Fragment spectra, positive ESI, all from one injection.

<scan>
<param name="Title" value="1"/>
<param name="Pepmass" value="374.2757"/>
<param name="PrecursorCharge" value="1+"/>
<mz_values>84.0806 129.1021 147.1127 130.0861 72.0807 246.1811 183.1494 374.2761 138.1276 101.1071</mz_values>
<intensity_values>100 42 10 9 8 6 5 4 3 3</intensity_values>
<label>"C5H10N+" "C6H13N2O+" "C6H15N2O2+" "C6H12NO2+" "C4H10N+" "C11H24N3O3+" "C10H19N2O+" "C17H36N5O4+ (precursor)" "" ""</label>
</scan>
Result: [M+H]+ of C17H35N5O4; a weak lead is lysylvalyllysine, CC(C)C(NC(=O)C(N)CCCCN)C(=O)NC(CCCCN)C(=O)O or something close to it. RT 16.6 min. Energy setting: 50.
Possible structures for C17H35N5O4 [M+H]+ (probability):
  lysylvalyllysine, CC(C)C(NC(=O)C(N)CCCCN)C(=O)NC(CCCCN)C(=O)O, p=0.52
  other, p=0.48

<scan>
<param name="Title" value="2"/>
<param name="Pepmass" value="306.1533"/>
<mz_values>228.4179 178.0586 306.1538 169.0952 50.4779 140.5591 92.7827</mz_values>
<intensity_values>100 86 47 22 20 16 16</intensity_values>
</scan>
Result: Best ion formula, uncertain: C12H21N5NaO3+. RT 16.6 min. Energy setting: 50.

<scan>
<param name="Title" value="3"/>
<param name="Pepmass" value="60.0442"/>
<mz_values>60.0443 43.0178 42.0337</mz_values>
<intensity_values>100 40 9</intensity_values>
<label>"C2H6NO+ (precursor)" "C2H3O+ loss of NH3" "C2H4N+ loss of H2O"</label>
</scan>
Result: [M+H]+ of C2H5NO; a weak lead is Acetamide, CC(N)=O or something close to it. RT 16.6 min. Energy setting: 50.
Possible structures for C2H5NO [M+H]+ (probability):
  Acetamide, CC(N)=O, p=0.48
  other, p=0.52

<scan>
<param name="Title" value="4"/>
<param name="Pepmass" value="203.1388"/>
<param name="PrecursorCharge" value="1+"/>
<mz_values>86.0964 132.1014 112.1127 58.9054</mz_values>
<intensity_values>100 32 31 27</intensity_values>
<label>"C5H12N+" "C6H14NO2+ loss of C3H5NO" "C7H14N+ loss of C2H5NO3" ""</label>
</scan>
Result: C9H19N2O3+; most likely C9H18N2O3 as [M+H]+. No structure assigned. Class: Carboxylic acids and derivatives. RT 16.6 min. Energy setting: 50.
Possible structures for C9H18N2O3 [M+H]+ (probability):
  Ala-Ile, CCC(C)C(NC(=O)C(C)N)C(=O)O, p=0.30
  Ala-Leu, CC(C)CC(NC(=O)C(C)N)C(=O)O, p=0.10
  other, p=0.60

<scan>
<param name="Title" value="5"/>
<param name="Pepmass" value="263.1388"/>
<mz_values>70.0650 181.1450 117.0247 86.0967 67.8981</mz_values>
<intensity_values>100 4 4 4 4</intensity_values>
<label>"C4H8N+" "" "" "" ""</label>
</scan>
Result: Best ion formula, uncertain: C14H19N2O3+. RT 16.6 min. Energy setting: 50.
Possible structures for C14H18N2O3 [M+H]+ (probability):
  Prolylyphenylalanine, O=C(O)C(Cc1ccccc1)NC(=O)C1CCCN1, p=0.29
  other, p=0.71

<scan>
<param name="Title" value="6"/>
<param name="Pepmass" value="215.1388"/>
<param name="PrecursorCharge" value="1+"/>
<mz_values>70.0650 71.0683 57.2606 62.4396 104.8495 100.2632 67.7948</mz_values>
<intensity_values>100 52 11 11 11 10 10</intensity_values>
<label>"C4H8N+" "" "" "" "" "" ""</label>
</scan>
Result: Best ion formula, uncertain: C10H19N2O3+. RT 16.6 min. Energy setting: 50.

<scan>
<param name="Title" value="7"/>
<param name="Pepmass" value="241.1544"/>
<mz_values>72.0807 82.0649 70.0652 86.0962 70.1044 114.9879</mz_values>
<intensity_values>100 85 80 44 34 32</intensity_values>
<label>"C4H10N+" "C5H8N+" "C4H8N+" "C5H12N+" "" ""</label>
</scan>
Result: C12H21N2O3+; most likely C12H20N2O3 as [M+H]+. No structure assigned. Class: Carboxylic acids and derivatives. RT 16.6 min. Energy setting: 50.

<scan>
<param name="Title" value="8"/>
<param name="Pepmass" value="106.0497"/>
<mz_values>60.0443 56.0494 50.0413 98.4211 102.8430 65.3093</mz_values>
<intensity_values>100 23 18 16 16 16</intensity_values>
<label>"C2H6NO+ loss of CH2O2" "" "" "" "" ""</label>
</scan>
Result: C3H8NO3+; most likely C3H7NO3 as [M+H]+. No structure assigned. Class: Carboxylic acids and derivatives. RT 16.6 min. Energy setting: 50.
Possible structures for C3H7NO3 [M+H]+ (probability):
  SERINE, NC(CO)C(=O)O, p=0.34
  other, p=0.66

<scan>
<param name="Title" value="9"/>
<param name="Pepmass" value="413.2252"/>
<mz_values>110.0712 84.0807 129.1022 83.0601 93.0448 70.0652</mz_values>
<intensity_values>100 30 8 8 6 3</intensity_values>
<label>"C5H8N3+" "C5H10N+" "C6H13N2O+" "C4H7N2+" "C5H5N2+" ""</label>
</scan>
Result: Best ion formula, uncertain: C16H29N8O5+. The spectrum may be mixed. RT 16.6 min. Energy setting: 50.

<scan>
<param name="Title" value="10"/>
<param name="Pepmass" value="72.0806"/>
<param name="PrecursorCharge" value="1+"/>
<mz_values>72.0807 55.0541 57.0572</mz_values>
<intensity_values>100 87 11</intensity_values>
<label>"C4H10N+ (precursor)" "C4H7+ loss of NH3" ""</label>
</scan>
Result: Composition C4H10N+; not identified further. May be an in-source fragment. RT 16.6 min. Energy setting: 50.

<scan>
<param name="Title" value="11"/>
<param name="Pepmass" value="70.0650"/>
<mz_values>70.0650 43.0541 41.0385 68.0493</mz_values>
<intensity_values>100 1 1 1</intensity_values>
<label>"C4H8N+ (precursor)" "C3H7+ loss of HCN" "C3H5+ loss of CH3N" ""</label>
</scan>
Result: Composition C4H8N+; not identified further. May be an in-source fragment. RT 16.6 min. Energy setting: 50.

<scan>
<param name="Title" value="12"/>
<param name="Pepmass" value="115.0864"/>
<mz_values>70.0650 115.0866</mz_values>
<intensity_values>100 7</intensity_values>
<label>"C4H8N+ loss of CH3NO" "C5H11N2O+ (precursor)"</label>
</scan>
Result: Composition C5H11N2O+; not identified further. Class: Carboxylic acids and derivatives. This scan alone may not settle the call. RT 16.6 min. Energy setting: 50.
Possible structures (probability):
  Ornithine, NCCCC(N)C(=O)O as [M+H-H2O]+, p=0.30
  prolinamide, NC(=O)C1CCCN1 as [M+H]+, p=0.08
  3-aminopiperidin-2-one, NC1CCCNC1=O as [M+H]+, p=0.04
  other, p=0.58

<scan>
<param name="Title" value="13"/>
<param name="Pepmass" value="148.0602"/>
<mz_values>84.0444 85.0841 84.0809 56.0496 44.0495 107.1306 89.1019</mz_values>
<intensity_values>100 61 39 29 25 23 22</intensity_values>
<label>"C4H6NO+ loss of CH2O2 + H2O" "" "" "C3H6N+ loss of C2H4O4" "C2H6N+" "" ""</label>
</scan>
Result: [M+H]+ of C5H9NO4, probably glutamic acid, NC(CCC(=O)O)C(=O)O. Class: Carboxylic acids and derivatives. The spectrum may be mixed. RT 16.6 min. Energy setting: 50.
Possible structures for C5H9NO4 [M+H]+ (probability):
  glutamic acid, NC(CCC(=O)O)C(=O)O, p=0.86
  other, p=0.14

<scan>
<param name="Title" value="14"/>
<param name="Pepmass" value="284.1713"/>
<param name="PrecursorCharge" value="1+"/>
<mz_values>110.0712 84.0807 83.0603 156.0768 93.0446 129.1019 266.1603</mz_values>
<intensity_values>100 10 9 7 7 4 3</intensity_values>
<label>"C5H8N3+" "C5H10N+" "C4H7N2+" "C6H10N3O2+" "C5H5N2+" "C6H13N2O+" ""</label>
</scan>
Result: [M+H]+ of C12H21N5O3; a weak lead is Histidinyl-Lysine, NCCCCC(NC(=O)C(N)Cc1c[nH]cn1)C(=O)O or something close to it. Class: Carboxylic acids and derivatives. RT 16.6 min. Energy setting: 50.
Possible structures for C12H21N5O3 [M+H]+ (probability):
  Histidinyl-Lysine, NCCCCC(NC(=O)C(N)Cc1c[nH]cn1)C(=O)O, p=0.33
  lysylhistidine, NCCCCC(N)C(=O)NC(Cc1cnc[nH]1)C(=O)O, p=0.14
  other, p=0.53

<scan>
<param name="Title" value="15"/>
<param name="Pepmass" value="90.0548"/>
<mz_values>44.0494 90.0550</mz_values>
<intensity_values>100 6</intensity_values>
<label>"C2H6N+ loss of CH2O2" "C3H8NO2+ (precursor)"</label>
</scan>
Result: [M+H]+ of C3H7NO2; best candidate, uncertain: Alanine, CC(N)C(=O)O. Class: Carboxylic acids and derivatives. RT 16.6 min. Energy setting: 50.
Possible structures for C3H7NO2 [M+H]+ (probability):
  Alanine, CC(N)C(=O)O, p=0.51
  Sarcosine, CNCC(=O)O, p=0.13
  other, p=0.36

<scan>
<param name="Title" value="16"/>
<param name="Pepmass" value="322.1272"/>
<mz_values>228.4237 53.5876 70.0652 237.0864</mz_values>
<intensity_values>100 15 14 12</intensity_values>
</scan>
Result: Composition C12H21KN5O3+; not identified further. This ion alone may not settle the call. Some main peaks are unassigned, so the spectrum may be mixed. RT 16.6 min. Energy setting: 50.

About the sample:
Sample origin: Escherichia coli
Mass spectrometer: Thermo Orbitrap Exploris 240
Run details: material: culture supernatant; strain: clinical isolate; time: 4 h; treatment: untreated growth control
Data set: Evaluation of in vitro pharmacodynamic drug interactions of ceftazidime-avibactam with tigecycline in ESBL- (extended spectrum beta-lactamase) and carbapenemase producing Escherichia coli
